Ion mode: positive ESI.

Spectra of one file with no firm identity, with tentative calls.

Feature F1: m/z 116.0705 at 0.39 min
70.0652 (72, C4H8N+), 74.0237 (1), 116.0707 (100, C5H10NO2+ precursor)
Ion formula C5H10NO2+; adduct and structure open. Likely class: Carboxylic acids and derivatives. May be an in-source fragment.

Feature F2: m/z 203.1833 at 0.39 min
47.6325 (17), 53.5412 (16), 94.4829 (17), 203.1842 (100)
Ion formula C11H24NO2+; adduct and structure open. The selected precursor is its M+1 isotope peak.

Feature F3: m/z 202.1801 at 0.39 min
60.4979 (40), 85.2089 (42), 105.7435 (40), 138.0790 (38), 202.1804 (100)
Ion formula C11H24NO2+; adduct and structure open. A better scan would help confirm this.

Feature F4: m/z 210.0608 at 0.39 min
129.0182 (81, C5H5O4+), 130.0682 (14), 132.0752 (10), 139.0027 (24), 143.0718 (57), 147.0288 (68, C5H7O5+), 150.0860 (17), 157.0133 (38, C6H5O5+), 174.0858 (18), 175.0239 (100, C6H7O6+), 192.0966 (20), 193.0343 (54, C6H9O7+), 210.0607 (27, C6H12NO7+ precursor)
Likely Citric acid, O=C(O)CC(O)(CC(=O)O)C(=O)O (C6H8O7, [M+NH4]+). Likely class: Carboxylic acids and derivatives.
Structure candidates for C6H8O7 [M+NH4]+, most likely first: Citric acid, O=C(O)CC(O)(CC(=O)O)C(=O)O: 0.80 | Isocitric acid, O=C(O)CC(C(=O)O)C(O)C(=O)O: 0.03 | not listed: 0.17

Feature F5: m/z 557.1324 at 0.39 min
365.1053 (100, C12H22NaO11+), 539.1116 (12)
Ion formula probably C18H30NaO18+. A better scan would help confirm this.

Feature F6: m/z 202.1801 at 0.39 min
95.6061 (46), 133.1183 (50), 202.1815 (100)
Ion formula C11H24NO2+; adduct and structure open. A better scan would help confirm this.

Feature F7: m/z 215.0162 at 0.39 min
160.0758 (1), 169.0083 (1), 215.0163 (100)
Ion formula C6H8NaO7+; adduct and structure open. A better scan would help confirm this.

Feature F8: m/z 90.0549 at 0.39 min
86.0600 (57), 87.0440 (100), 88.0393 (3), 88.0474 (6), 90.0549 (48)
Ion formula probably C3H8NO2+. May be an in-source fragment. Much of the strong signal is not assigned to this ion.

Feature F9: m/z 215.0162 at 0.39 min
169.0112 (1, C5H6NaO5+), 197.0050 (1, C6H6NaO6+), 215.0164 (100, C6H8NaO7+ precursor)
Tentatively Citric acid, O=C(O)CC(O)(CC(=O)O)C(=O)O (C6H8O7, [M+Na]+).
Structure candidates for C6H8O7 [M+Na]+, most likely first: Citric acid, O=C(O)CC(O)(CC(=O)O)C(=O)O: 0.56 | Isocitric acid, O=C(O)CC(C(=O)O)C(O)C(=O)O: 0.14 | Glucaro-1,4-lactone, O=C1OC(C(O)C(=O)O)C(O)C1O: 0.05 | 3-hydroxypropane-1,1,3-tricarboxylic acid, O=C(O)C(O)CC(C(=O)O)C(=O)O: 0.04 | 5-dehydro-4-deoxy-glucaric acid, O=C(O)C(=O)CC(O)C(O)C(=O)O: 0.03 | not listed: 0.18

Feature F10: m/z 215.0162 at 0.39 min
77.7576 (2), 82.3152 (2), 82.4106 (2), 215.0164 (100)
Ion formula C6H8NaO7+; adduct and structure open. A better scan would help confirm this.

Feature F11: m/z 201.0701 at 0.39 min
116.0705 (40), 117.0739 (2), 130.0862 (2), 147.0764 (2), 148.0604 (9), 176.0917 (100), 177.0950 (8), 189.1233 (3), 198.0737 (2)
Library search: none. No formula scored well. Fragments with one fitting formula: 148.0604 C5H10NO4+, 116.0705 C5H10NO2+.

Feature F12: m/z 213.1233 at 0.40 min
70.0652 (82, C4H8N+), 84.0808 (20, C5H10N+), 116.0707 (22, C5H10NO2+), 213.1236 (100, C10H17N2O3+ precursor)
Likely Pro-Pro, O=C(O)C1CCCN1C(=O)C1CCCN1 or a close isomer (C10H16N2O3, [M+H]+). Likely class: Carboxylic acids and derivatives.
Structure candidates for C10H16N2O3 [M+H]+, most likely first: Pro-Pro, O=C(O)C1CCCN1C(=O)C1CCCN1: 0.77 | not listed: 0.23

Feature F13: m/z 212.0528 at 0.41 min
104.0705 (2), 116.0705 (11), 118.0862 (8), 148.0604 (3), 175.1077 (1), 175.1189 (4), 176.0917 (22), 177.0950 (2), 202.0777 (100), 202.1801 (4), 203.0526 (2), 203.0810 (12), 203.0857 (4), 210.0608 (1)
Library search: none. No formula scored well. Fragments with one fitting formula: 116.0705 C5H10NO2+.

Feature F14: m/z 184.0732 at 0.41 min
86.0965 (18, C5H12N+), 124.9999 (12, C2H6O4P+), 184.0737 (100, C5H15NO4P+ precursor)
Ion formula C5H15NO4P+; adduct and structure open.

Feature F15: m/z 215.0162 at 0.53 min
54.9681 (1), 169.0102 (1, C5H6NaO5+), 215.0164 (100, C6H8NaO7+ precursor)
Tentatively Citric acid, O=C(O)CC(O)(CC(=O)O)C(=O)O (C6H8O7, [M+Na]+). A better scan would help confirm this.
Structure candidates for C6H8O7 [M+Na]+, most likely first: Citric acid, O=C(O)CC(O)(CC(=O)O)C(=O)O: 0.53 | Isocitric acid, O=C(O)CC(C(=O)O)C(O)C(=O)O: 0.13 | Glucaro-1,4-lactone, O=C1OC(C(O)C(=O)O)C(O)C1O: 0.05 | 3-hydroxypropane-1,1,3-tricarboxylic acid, O=C(O)C(O)CC(C(=O)O)C(=O)O: 0.03 | 5-dehydro-4-deoxy-glucaric acid, O=C(O)C(=O)CC(O)C(O)C(=O)O: 0.03 | not listed: 0.23

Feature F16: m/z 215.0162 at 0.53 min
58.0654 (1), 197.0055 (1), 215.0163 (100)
Ion formula C6H8NaO7+; adduct and structure open. This ion alone may not settle the call.

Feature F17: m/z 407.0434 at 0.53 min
215.0167 (100, C6H8NaO7+), 389.0203 (80)
Likely Citric acid, O=C(O)CC(O)(CC(=O)O)C(=O)O (C6H8O7, [2M+Na]+). Likely class: Carboxylic acids and derivatives. This ion alone may not settle the call.

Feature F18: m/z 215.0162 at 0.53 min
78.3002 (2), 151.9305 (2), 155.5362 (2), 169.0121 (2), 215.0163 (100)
Ion formula C6H8NaO7+; adduct and structure open. A better scan would help confirm this.

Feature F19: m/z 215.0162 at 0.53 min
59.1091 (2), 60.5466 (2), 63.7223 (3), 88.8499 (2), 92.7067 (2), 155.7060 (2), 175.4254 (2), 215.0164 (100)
Ion formula C6H8NaO7+; adduct and structure open. A better scan would help confirm this.

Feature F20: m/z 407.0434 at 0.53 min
99.0286 (13), 101.0085 (13), 117.0397 (40), 119.0190 (20), 127.0240 (38, C2H7O6+), 145.0347 (100), 185.0664 (19, C5H13O7+), 195.0498 (38, C6H11O7+), 215.0165 (92, C6H8NaO7+), 239.0405 (25, C7H11O9+), 257.0509 (15, C7H13O10+), 301.0412 (18, C8H13O12+), 371.0087 (18), 389.0209 (20)
Ion formula C12H16NaO14+; adduct and structure open. Likely class: Carboxylic acids and derivatives. This ion alone may not settle the call.

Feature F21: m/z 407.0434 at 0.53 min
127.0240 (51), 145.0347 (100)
Ion formula C12H16NaO14+; adduct and structure open. This ion alone may not settle the call.

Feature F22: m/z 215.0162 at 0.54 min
182.0964 (1), 197.0064 (1, C6H6NaO6+), 215.0163 (100, C6H8NaO7+ precursor)
Tentatively Citric acid, O=C(O)CC(O)(CC(=O)O)C(=O)O (C6H8O7, [M+Na]+). A better scan would help confirm this.
Structure candidates for C6H8O7 [M+Na]+, most likely first: Citric acid, O=C(O)CC(O)(CC(=O)O)C(=O)O: 0.53 | Isocitric acid, O=C(O)CC(C(=O)O)C(O)C(=O)O: 0.13 | Glucaro-1,4-lactone, O=C1OC(C(O)C(=O)O)C(O)C1O: 0.05 | 3-hydroxypropane-1,1,3-tricarboxylic acid, O=C(O)C(O)CC(C(=O)O)C(=O)O: 0.03 | 5-dehydro-4-deoxy-glucaric acid, O=C(O)C(=O)CC(O)C(O)C(=O)O: 0.03 | not listed: 0.23

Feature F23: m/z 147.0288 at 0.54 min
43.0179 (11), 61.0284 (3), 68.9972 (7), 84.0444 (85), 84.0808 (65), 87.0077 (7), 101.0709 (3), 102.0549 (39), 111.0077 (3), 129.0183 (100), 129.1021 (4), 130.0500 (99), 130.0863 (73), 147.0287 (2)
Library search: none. No formula scored well. Precursor loses H2O to 129.0183. Fragments with one fitting formula: 129.0183 C5H5O4+, 87.0077 C3H3O3+, 84.0444 C4H6NO+, 43.0179 C2H3O+.

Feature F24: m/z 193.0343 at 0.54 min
129.0183 (100, C5H5O4+), 136.0619 (44), 139.0027 (34), 147.0289 (41, C5H7O5+), 157.0133 (44, C6H5O5+), 170.0655 (90)
Tentatively Citric acid, O=C(O)CC(O)(CC(=O)O)C(=O)O (C6H8O7, [M+H]+). Likely class: Carboxylic acids and derivatives.
Structure candidates for C6H8O7 [M+H]+, most likely first: Citric acid, O=C(O)CC(O)(CC(=O)O)C(=O)O: 0.66 | 2-[(3R)-3,5,5-trihydroxy-2-oxooxolan-3-yl]acetic acid, O=C(O)CC1(O)CC(O)(O)OC1=O: 0.06 | 1-hydroxypropane-1,1,3-tricarboxylic acid, O=C(O)CCC(O)(C(=O)O)C(=O)O: 0.04 | not listed: 0.24

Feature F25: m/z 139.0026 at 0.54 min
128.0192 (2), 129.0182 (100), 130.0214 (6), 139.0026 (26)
Ion formula C6H3O4+; adduct and structure open. This ion alone may not settle the call. Much of the strong signal is not assigned to this ion.

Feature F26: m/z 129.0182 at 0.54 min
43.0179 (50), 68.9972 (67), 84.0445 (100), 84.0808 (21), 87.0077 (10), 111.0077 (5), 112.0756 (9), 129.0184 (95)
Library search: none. No formula scored well. Precursor loses C2H2O to 87.0077, C2H4O2 to 68.9972, C3H2O3 to 43.0179. Fragments with one fitting formula: 111.0077 C5H3O3+, 87.0077 C3H3O3+, 43.0179 C2H3O+.

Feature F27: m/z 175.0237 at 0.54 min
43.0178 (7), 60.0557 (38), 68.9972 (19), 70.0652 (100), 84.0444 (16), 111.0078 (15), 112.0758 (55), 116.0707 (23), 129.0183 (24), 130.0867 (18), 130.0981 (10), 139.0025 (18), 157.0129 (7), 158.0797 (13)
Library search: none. No formula scored well. Precursor loses 2 H2O to 139.0025, CH2O2 to 129.0183, CH2O2 + H2O to 111.0078. Fragments with one fitting formula: 157.0129 C6H5O5+, 129.0183 C5H5O4+, 111.0078 C5H3O3+, 43.0178 C2H3O+.

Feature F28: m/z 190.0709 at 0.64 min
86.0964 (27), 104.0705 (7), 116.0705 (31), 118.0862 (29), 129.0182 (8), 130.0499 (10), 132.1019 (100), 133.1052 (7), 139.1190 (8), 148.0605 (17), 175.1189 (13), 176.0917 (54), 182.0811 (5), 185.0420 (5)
Likely formula C7H11NO5 ([M+H]+, ion C7H12NO5+). Much of the strong signal is not assigned to this ion.

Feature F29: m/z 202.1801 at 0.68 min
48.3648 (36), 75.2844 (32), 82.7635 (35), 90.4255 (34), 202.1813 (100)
Ion formula C11H24NO2+; adduct and structure open. A better scan would help confirm this.
